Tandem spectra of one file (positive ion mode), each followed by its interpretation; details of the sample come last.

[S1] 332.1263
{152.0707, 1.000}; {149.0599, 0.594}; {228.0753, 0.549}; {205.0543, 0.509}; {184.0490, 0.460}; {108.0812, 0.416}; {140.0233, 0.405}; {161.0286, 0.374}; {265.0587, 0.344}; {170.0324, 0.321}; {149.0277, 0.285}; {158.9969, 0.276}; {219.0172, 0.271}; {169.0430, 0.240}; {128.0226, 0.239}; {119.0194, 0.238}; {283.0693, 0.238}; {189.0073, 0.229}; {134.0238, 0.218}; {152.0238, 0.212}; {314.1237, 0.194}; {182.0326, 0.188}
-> By mass alone: 152.0707 C8H10NO2+, 108.0812 C7H10N+. It comes off at 21 s.

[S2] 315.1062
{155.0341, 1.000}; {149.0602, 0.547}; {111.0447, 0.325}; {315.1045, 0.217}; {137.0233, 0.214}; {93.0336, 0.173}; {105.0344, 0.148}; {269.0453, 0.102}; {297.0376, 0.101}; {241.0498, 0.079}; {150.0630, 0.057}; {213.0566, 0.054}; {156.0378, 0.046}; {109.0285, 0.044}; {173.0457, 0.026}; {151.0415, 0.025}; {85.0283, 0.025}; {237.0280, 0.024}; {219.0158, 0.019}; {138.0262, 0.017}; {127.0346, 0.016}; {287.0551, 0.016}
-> By mass alone: 155.0341 C7H7O4+, 111.0447 C6H7O2+, 93.0336 C6H5O+. It comes off at 39 s.

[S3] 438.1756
{332.1341, 1.000} C14H22NO8+ loss of C7H6O; {314.1236, 0.546} C14H20NO7+ loss of C7H8O2; {107.0494, 0.528} C7H7O+; {152.0707, 0.475} C8H10NO2+; {108.0809, 0.215} C7H10N+; {315.1257, 0.091}; {333.1320, 0.090}; {170.0801, 0.085}; {108.0534, 0.071}; {136.0758, 0.070} C8H10NO+; {155.0348, 0.062} C7H7O4+; {137.0229, 0.056} C7H5O3+; {153.0765, 0.054}; {134.0618, 0.049}; {438.1782, 0.037} C21H28NO9+ (precursor); {247.0131, 0.026}
-> Best ion formula, uncertain: C21H28NO9+. (p = 0.83). It comes off at 42 s.

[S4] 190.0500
{162.0548, 1.000} C9H8NO2+ loss of CO; {144.0427, 0.183}; {116.0496, 0.155} C8H6N+ loss of C2H2O3; {163.0594, 0.084}; {89.0400, 0.033}; {190.0486, 0.032} C10H8NO3+ (precursor); {117.0516, 0.029}
-> [M+H]+ of C10H7NO3, probably Kynurenic acid, O=C(O)c1cc(=O)c2ccccc2[nH]1. Class: Quinolines and derivatives. (p = 0.80). It comes off at 81 s.
Possible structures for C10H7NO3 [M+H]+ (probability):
  Kynurenic acid, O=C(O)c1cc(=O)c2ccccc2[nH]1, p=0.80
  8-hydroxy-2-quinolinecarboxylic acid, O=C(O)c1ccc2cccc(O)c2n1, p=0.05
  none of these, p=0.15

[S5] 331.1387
{149.0599, 1.000} C9H9O2+ loss of C6H14O6; {151.0766, 0.247} C9H11O2+ loss of C6H12O6; {105.0354, 0.241}; {150.0636, 0.164}; {193.0852, 0.145}; {165.0912, 0.114} C10H13O2+ loss of C5H10O6; {189.0912, 0.099} C12H13O2+ loss of C3H10O6; {205.0854, 0.080} C12H13O3+ loss of C3H10O5; {181.0880, 0.070}; {217.0880, 0.064}; {199.0748, 0.062} C13H11O2+ loss of C2H12O6; {215.0746, 0.062}; {163.0701, 0.052}; {259.0969, 0.051} C15H15O4+ loss of H8O4; {203.1020, 0.043}
-> Best ion formula, uncertain: C15H23O8+. Another ion of the same compound would help confirm this. (p = 0.85). It comes off at 155 s.

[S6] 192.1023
{192.1023, 1.000} C11H14NO2+ (precursor); {150.0905, 0.498}; {134.0611, 0.239} C8H8NO+ loss of C3H6O; {149.0845, 0.200} C9H11NO+•; {108.0801, 0.151} C7H10N+ loss of C4H4O2; {107.0734, 0.069} C7H9N+•; {107.0508, 0.062}; {135.0440, 0.062} C8H7O2+ loss of C3H7N; {174.0923, 0.046} C11H12NO+ loss of H2O; {151.0898, 0.042}
-> Composition C11H14NO2+; not identified further. Class: Pyridines and derivatives. (p = 1.00). It comes off at 163 s.

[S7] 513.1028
{297.0392, 1.000} C16H9O6+; {269.0444, 0.390} C15H9O5+; {287.0565, 0.187} C15H11O6+; {298.0431, 0.168}; {139.0389, 0.126} C7H7O3+; {181.0502, 0.089} C9H9O4+; {270.0474, 0.084}; {315.0468, 0.046}; {288.0560, 0.039}; {241.0476, 0.035}; {163.0376, 0.029}; {215.0703, 0.028}; {135.0399, 0.026}; {299.0457, 0.021}; {213.0538, 0.019}; {271.0615, 0.018}
-> Likely formula C25H20O12 ([M+H]+, ion C25H21O12+). (p = 0.88). It comes off at 173 s.

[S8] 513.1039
{297.0395, 1.000} C16H9O6+; {269.0441, 0.420} C15H9O5+; {287.0561, 0.182} C15H11O6+; {298.0428, 0.174}; {139.0388, 0.140} C7H7O3+; {270.0475, 0.093}; {163.0394, 0.067} C9H7O3+; {315.0506, 0.060} C16H11O7+ loss of C9H10O5; {181.0494, 0.055} C9H9O4+; {135.0435, 0.047} C8H7O2+; {241.0499, 0.034}; {215.0737, 0.020}; {271.0623, 0.018}; {288.0661, 0.017}; {111.0449, 0.017}; {299.0439, 0.017}; {140.0377, 0.015}; {213.0591, 0.014}; {242.0486, 0.013}; {253.0641, 0.012}
-> Likely formula C25H20O12 ([M+H]+, ion C25H21O12+). (p = 0.88). It comes off at 174 s.

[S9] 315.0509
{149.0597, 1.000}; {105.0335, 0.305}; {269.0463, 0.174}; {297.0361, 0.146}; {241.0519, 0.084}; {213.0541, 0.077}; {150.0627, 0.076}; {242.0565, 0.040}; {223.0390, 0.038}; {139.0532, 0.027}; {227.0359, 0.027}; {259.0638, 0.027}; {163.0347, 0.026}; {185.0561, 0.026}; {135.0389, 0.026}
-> Likely formula C16H10O7 ([M+H]+, ion C16H11O7+). It comes off at 176 s.

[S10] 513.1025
{297.0396, 1.000} C16H9O6+; {269.0446, 0.424} C15H9O5+; {298.0441, 0.206}; {287.0553, 0.172} C15H11O6+; {139.0391, 0.114} C7H7O3+; {181.0503, 0.100} C9H9O4+; {270.0489, 0.072}; {241.0493, 0.045} C14H9O4+; {315.0504, 0.040}; {288.0621, 0.040}; {135.0450, 0.038}; {163.0381, 0.037}; {215.0692, 0.024}; {271.0551, 0.024}; {299.0446, 0.023}; {213.0545, 0.023}; {182.0521, 0.022}; {140.0411, 0.019}; {316.0518, 0.012}; {253.0496, 0.011}
-> Likely formula C25H20O12 ([M+H]+, ion C25H21O12+). (p = 0.88). It comes off at 178 s.

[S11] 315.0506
{149.0598, 1.000}; {269.0454, 0.432} C15H9O5+ loss of CH2O2; {241.0509, 0.371} C14H9O4+ loss of C2H2O3; {297.0390, 0.304} C16H9O6+ loss of H2O; {213.0555, 0.282} C13H9O3+ loss of C3H2O4; {105.0341, 0.265} C7H5O+; {270.0493, 0.083}; {223.0381, 0.080}; {150.0626, 0.080}; {197.0627, 0.074}; {242.0527, 0.062}; {298.0438, 0.046}; {185.0602, 0.043} C12H9O2+ loss of C4H2O5; {253.0483, 0.041}; {169.0605, 0.039}; {215.0699, 0.039}; {259.0620, 0.038}; {167.0495, 0.036}; {163.0377, 0.036}; {251.0343, 0.034}; {195.0443, 0.032}; {225.0580, 0.030}
-> Composition C16H11O7+; not identified further. (p = 1.00). It comes off at 184 s.

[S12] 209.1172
{149.0960, 1.000} C10H13O+ loss of C2H4O2; {95.0868, 0.836}; {131.0863, 0.826} C10H11+ loss of C2H6O3; {145.1019, 0.495} C11H13+ loss of CH2O2 + H2O; {91.0543, 0.491} C7H7+ loss of C5H10O3; {107.0859, 0.429} C8H11+ loss of C4H6O3; {107.0501, 0.428} C7H7O+ loss of C5H10O2; {105.0704, 0.398} C8H9+ loss of C4H8O3; {93.0706, 0.354} C7H9+ loss of C5H8O3; {119.0864, 0.283} C9H11+ loss of C3H6O3; {123.0804, 0.277} C8H11O+ loss of C4H6O2; {79.0545, 0.233} C6H7+ loss of C6H10O3; {105.0452, 0.223}; {121.1022, 0.202} C9H13+ loss of C3H4O3; {121.0665, 0.189}; {95.0520, 0.185}; {117.0686, 0.167}; {163.1136, 0.166}; {116.0615, 0.164} C9H8+•; {147.0798, 0.164} C10H11O+ loss of C2H6O2; {209.1154, 0.148} C12H17O3+ (precursor); {129.0690, 0.140}
-> Tentatively 12-hydroxyjasmonic acid, O=C(O)CC1CCC(=O)C1CC=CCCO or a related isomer (C12H18O4, [M+H-H2O]+). (p = 0.61). It comes off at 193 s.
Possible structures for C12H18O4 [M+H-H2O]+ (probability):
  12-hydroxyjasmonic acid, O=C(O)CC1CCC(=O)C1CC=CCCO, p=0.22
  4'-hydroxyjasmonic acid, CC(O)C=CCC1C(=O)CCC1CC(=O)O, p=0.06
  none of these, p=0.72

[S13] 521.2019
{131.0494, 1.000} C9H7O+; {161.0610, 0.262} C10H9O2+; {163.0754, 0.262} C10H11O2+; {137.0571, 0.098}; {103.0548, 0.089} C8H7+; {133.0655, 0.078} C9H9O+; {132.0533, 0.076}; {163.0433, 0.051}; {251.1039, 0.035}; {162.0636, 0.034}; {164.0764, 0.034}; {219.1034, 0.032}; {337.1075, 0.031}; {151.0732, 0.026}; {311.1247, 0.026}; {123.0419, 0.024}; {357.1375, 0.023}; {187.0722, 0.022}; {179.0741, 0.021}
-> Composition C26H33O11+; not identified further. A better scan would help confirm this. (p = 0.97). It comes off at 199 s.
Possible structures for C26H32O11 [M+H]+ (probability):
  Dehydrodiconiferyl alcohol 4-O-beta-D-glucopyranoside, COc1cc(C2Oc3c(OC)cc(C=CCO)cc3C2CO)ccc1OC1OC(CO)C(O)C(O)C1O, p=0.16
  none of these, p=0.84

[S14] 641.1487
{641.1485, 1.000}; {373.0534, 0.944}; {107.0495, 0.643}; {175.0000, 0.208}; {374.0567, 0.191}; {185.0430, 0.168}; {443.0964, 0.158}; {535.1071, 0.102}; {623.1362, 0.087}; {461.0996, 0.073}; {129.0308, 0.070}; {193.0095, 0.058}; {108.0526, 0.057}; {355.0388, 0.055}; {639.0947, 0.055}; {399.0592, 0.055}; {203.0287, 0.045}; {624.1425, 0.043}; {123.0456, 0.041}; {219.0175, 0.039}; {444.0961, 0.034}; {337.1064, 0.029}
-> Best ion formula, uncertain: C31H29O15+. A better scan would help confirm this. It comes off at 202 s.

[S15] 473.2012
{207.1384, 1.000} C13H19O2+; {123.0805, 0.481} C8H11O+; {149.0954, 0.440} C10H13O+; {95.0856, 0.356} C7H11+; {135.1162, 0.275} C10H15+; {189.1281, 0.260} C13H17O+; {208.1421, 0.201}; {161.1322, 0.191} C12H17+; {165.1281, 0.161} C11H17O+; {151.0757, 0.144} C9H11O2+; {163.1113, 0.121} C11H15O+; {199.1857, 0.109}; {86.0943, 0.094}; {113.0604, 0.092} C6H9O2+; {147.1173, 0.085} C11H15+; {133.0626, 0.079}; {119.0886, 0.071}; {165.0913, 0.070} C10H13O2+; {179.1429, 0.068} C12H19O+; {151.1446, 0.067}; {124.0851, 0.065}; {137.0598, 0.063} C8H9O2+
-> Likely formula C22H32O11 ([M+H]+, ion C22H33O11+). (p = 0.89). It comes off at 214 s.

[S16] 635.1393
{297.0392, 1.000} C16H9O6+; {298.0427, 0.174}; {269.0444, 0.157} C15H9O5+; {193.0493, 0.137} C10H9O4+; {123.0444, 0.133} C7H7O2+; {287.0543, 0.132}; {315.0489, 0.101}; {211.0599, 0.038}; {270.0492, 0.029}; {257.0807, 0.029}; {303.0874, 0.029}; {299.0458, 0.027}; {165.0555, 0.022}; {316.0531, 0.019}; {288.0587, 0.018}; {147.0437, 0.018}; {271.0591, 0.018}; {194.0526, 0.018}; {151.0415, 0.015}; {175.0370, 0.013}; {243.0625, 0.011}; {241.0468, 0.010}
-> Best ion formula, uncertain: C32H27O14+. (p = 0.53). It comes off at 219 s.

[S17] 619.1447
{297.0391, 1.000} C16H9O6+; {540.0051, 0.434}; {269.0445, 0.400} C15H9O5+; {193.0494, 0.223} C10H9O4+; {287.0551, 0.195} C15H11O6+; {298.0426, 0.176}; {477.9883, 0.164}; {107.0495, 0.152} C7H7O+; {558.0165, 0.146}; {315.0502, 0.106} C16H11O7+; {475.9933, 0.093}; {455.9872, 0.076}; {393.9698, 0.070}; {270.0467, 0.067}; {413.9774, 0.061}; {415.9723, 0.057}; {331.9550, 0.051}; {287.0901, 0.046}; {147.0439, 0.041} C9H7O2+; {165.0542, 0.038}; {288.0580, 0.036}; {541.0101, 0.036}
-> Best ion formula, uncertain: C32H27O13+. (p = 0.70). It comes off at 220 s.

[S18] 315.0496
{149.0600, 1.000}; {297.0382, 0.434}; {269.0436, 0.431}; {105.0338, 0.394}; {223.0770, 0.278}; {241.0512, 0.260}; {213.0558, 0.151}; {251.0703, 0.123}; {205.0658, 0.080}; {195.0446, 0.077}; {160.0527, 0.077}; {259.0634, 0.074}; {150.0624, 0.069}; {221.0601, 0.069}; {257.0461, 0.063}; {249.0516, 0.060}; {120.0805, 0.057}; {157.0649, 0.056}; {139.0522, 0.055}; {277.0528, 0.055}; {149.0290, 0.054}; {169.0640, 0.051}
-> Likely formula C16H10O7 ([M+H]+, ion C16H11O7+). It comes off at 222 s.

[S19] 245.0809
{153.0696, 1.000} C12H9+ loss of C2H4O4; {181.0643, 0.535} C13H9O+ loss of CH2O2 + H2O; {199.0757, 0.236} C13H11O2+ loss of CH2O2; {152.0625, 0.118} C12H8+•; {154.0744, 0.107}; {197.0606, 0.086} C13H9O2+ loss of CH4O2; {209.0608, 0.067} C14H9O2+ loss of 2 H2O; {182.0688, 0.059}; {128.0634, 0.041}; {171.0790, 0.033}; {198.0663, 0.028}; {129.0697, 0.027}; {227.0695, 0.027}; {245.0772, 0.027}; {173.0590, 0.027}; {200.0781, 0.027}; {157.0642, 0.024}; {135.0451, 0.023}; {143.0856, 0.022}; {179.0593, 0.017}; {151.0571, 0.016}; {155.0579, 0.016}
-> Tentatively piceatannol, Oc1cc(O)cc(C=Cc2ccc(O)c(O)c2)c1 or a related isomer (C14H12O4, [M+H]+). (p = 0.59). It comes off at 225 s.
Possible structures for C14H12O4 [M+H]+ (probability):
  piceatannol, Oc1cc(O)cc(C=Cc2ccc(O)c(O)c2)c1, p=0.38
  4-[(E)-2-(3,4-dihydroxyphenyl)ethenyl]benzene-1,2-diol, Oc1ccc(C=Cc2ccc(O)c(O)c2)cc1O, p=0.16
  3-[2-(2,3-dihydroxyphenyl)ethenyl]benzene-1,2-diol, Oc1cccc(C=Cc2cccc(O)c2O)c1O, p=0.10
  9,10-dihydroanthracene-1,2,5,6-tetrol, Oc1ccc2c(c1O)Cc1ccc(O)c(O)c1C2, p=0.07
  9,10-dihydrophenanthrene-2,3,5,6-tetrol, Oc1cc2c(cc1O)-c1c(ccc(O)c1O)CC2, p=0.07
  none of these, p=0.22

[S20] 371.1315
{137.0965, 1.000} C9H13O+; {133.1010, 0.744} C10H13+; {371.1305, 0.615} C15H24NaO9+ (precursor); {327.1429, 0.275} C14H24NaO7+ loss of CO2; {191.1438, 0.273} C13H19O+ loss of C2H5NaO8; {149.1329, 0.271} C11H17+; {135.0810, 0.214} C9H11O+; {134.1043, 0.125}; {285.1334, 0.125} C14H21O6+ loss of CH3NaO3; {173.1339, 0.085}; {175.0401, 0.075} C10H7O3+ loss of C5H17NaO6; {107.0856, 0.066} C8H11+; {138.0996, 0.060}; {121.1028, 0.057}; {122.0747, 0.051}; {147.0464, 0.047}; {123.0459, 0.046}; {237.0253, 0.045} C7H9O9+ loss of C8H15Na; {226.9618, 0.042}; {179.0715, 0.041} C10H11O3+ loss of C5H13NaO6; {135.1178, 0.039}; {137.0594, 0.036}
-> Likely formula C15H24O9 ([M+Na]+, ion C15H24NaO9+). A better scan would help confirm this. (p = 0.90). It comes off at 243 s.
Possible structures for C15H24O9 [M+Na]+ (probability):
  CCC=CCCOC1OC(COC(=O)CC(=O)O)C(O)C(O)C1O, p=0.35
  none of these, p=0.65

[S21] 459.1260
{107.0498, 1.000} C7H7O+; {459.1291, 0.342} C21H24NaO10+ (precursor); {185.0420, 0.338} C6H10NaO5+; {129.0327, 0.185}; {177.1634, 0.162} C13H21+; {301.0695, 0.141} C14H14NaO6+ loss of C7H10O4; {353.0829, 0.098}; {108.0511, 0.096}; {163.0381, 0.086}; {261.0278, 0.075}; {123.0446, 0.066} C7H7O2+; {133.1017, 0.061} C10H13+; {209.1525, 0.054}; {191.0295, 0.053}; {193.1594, 0.049} C13H21O+; {178.1697, 0.045}; {147.0442, 0.042} C9H7O2+; {105.0452, 0.041}; {135.0802, 0.039}; {165.1279, 0.039}; {415.1366, 0.038}; {137.0945, 0.035}
-> Likely formula C21H24O10 ([M+Na]+, ion C21H24NaO10+). (p = 0.84). It comes off at 251 s.
Possible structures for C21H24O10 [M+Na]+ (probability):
  Phloridzin, O=C(CCc1ccc(O)cc1)c1c(O)cc(O)cc1OC1OC(CO)C(O)C(O)C1O, p=0.33
  none of these, p=0.67

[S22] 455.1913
{191.1427, 1.000} C13H19O+; {133.0651, 0.744} C9H9O+; {192.1475, 0.140}; {189.1281, 0.126} C13H17O+; {135.0802, 0.125} C9H11O+; {173.1315, 0.116}; {133.1012, 0.112} C10H13+; {207.1368, 0.109}; {134.0685, 0.106}; {209.1537, 0.099} C13H21O2+; {151.1113, 0.099} C10H15O+; {121.1018, 0.077} C9H13+; {107.0863, 0.070} C8H11+; {149.0976, 0.068}; {127.0380, 0.065}; {137.0959, 0.062} C9H13O+; {163.1122, 0.062} C11H15O+; {147.1167, 0.059} C11H15+; {149.1319, 0.059} C11H17+; {289.0520, 0.054}; {455.1883, 0.053} C22H31O10+ (precursor); {145.0490, 0.043} C6H9O4+
-> Best ion formula, uncertain: C22H31O10+. (p = 0.51). It comes off at 255 s.

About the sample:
Source given for the study: food metagenome
MS platform: maXis
Study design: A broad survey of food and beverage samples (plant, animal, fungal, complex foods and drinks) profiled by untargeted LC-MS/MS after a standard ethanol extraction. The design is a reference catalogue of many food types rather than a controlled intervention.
Food category: food_source_plant
Extract: ethanol-water (19:1)
Material: Marjoram
Method: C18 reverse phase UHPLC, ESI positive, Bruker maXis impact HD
Setting: solid material, frozen
Study: GFOP - Food - Beverage - Data set 1
